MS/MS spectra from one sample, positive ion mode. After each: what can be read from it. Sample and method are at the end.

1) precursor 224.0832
115.0569/5
125.0154/100 C7H6Cl+ (loss of C5H9NO)
126.0173/8
127.0130/32
144.0899/8
151.0315/10 C9H8Cl+ (loss of C3H7NO)
153.0740/6
163.0320/6 C10H8Cl+ (loss of C2H7NO)
165.0105/14 C9H6ClO+ (loss of C3H9N)
165.0503/6
167.0114/6
179.0405/5
179.0625/13 C11H12Cl+ (loss of CH3NO)
180.0640/5
181.0585/8
189.0468/9 C12H10Cl+ (loss of H2O + NH3)
206.0764/7
207.0509/9
Call: Composition C12H15ClNO+; not identified further. Class: Benzene and substituted derivatives. A better scan would help confirm this. (p = 0.98). Eluted at 9.8 min.

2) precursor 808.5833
146.9828/100 C4H4O4P+
184.0764/11 C12H10NO+
200.9537/10
216.9198/12
226.9539/10
270.9759/9
336.9221/12
465.2366/10
465.9846/10
492.2634/8
494.2871/8 C23H45NO8P+
495.2794/8
603.5447/32
604.4821/7
604.5374/15
625.5131/62
626.5107/20
627.5182/10
749.5109/53 C43H74O8P+ (loss of C3H9N)
750.5140/26
751.5092/7
808.5817/42 C46H83NO8P+ precursor
Call: Tentatively the lipid PC O-38:6;O (C46H82NO8P, [M+H]+). (p = 0.56). Eluted at 9.8 min.

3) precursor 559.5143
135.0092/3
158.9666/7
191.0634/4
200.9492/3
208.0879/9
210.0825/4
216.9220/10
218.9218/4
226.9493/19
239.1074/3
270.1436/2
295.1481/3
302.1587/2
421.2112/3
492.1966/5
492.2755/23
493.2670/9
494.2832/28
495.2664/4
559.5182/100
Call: Reads as inorganic or metal-containing ion. A better scan would help confirm this. (p = 0.78). Eluted at 9.8 min.

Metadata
Source given for the study: animalia
MS platform: maXis
Preparation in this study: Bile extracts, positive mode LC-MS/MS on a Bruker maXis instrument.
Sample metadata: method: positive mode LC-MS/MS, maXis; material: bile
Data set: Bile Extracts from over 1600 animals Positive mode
